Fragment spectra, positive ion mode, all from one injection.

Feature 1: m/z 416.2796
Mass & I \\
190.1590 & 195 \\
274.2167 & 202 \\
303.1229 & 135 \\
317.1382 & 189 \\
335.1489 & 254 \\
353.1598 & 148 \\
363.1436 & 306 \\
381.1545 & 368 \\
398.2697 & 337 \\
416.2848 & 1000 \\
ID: Mass differences fit H2O to 398.2697. Observed at 5.4 min.

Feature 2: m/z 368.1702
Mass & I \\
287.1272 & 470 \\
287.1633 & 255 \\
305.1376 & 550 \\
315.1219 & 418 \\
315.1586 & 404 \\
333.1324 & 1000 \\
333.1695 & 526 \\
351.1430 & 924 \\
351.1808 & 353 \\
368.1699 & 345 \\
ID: Mass differences fit NH3 to 351.1430, H2O + NH3 to 333.1324. Composition C18H26NO7+; not identified further. Observed at 5.4 min.

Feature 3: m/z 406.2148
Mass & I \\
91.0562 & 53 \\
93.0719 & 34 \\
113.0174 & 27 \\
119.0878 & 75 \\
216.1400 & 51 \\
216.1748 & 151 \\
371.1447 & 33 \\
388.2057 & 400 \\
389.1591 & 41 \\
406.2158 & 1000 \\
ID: Composition C23H33ClNO3+; not identified further. This scan alone may not settle the call. Observed at 5.4 min.

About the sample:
Source given for the study: environmental samples
Instrument: Q Exactive
Preparation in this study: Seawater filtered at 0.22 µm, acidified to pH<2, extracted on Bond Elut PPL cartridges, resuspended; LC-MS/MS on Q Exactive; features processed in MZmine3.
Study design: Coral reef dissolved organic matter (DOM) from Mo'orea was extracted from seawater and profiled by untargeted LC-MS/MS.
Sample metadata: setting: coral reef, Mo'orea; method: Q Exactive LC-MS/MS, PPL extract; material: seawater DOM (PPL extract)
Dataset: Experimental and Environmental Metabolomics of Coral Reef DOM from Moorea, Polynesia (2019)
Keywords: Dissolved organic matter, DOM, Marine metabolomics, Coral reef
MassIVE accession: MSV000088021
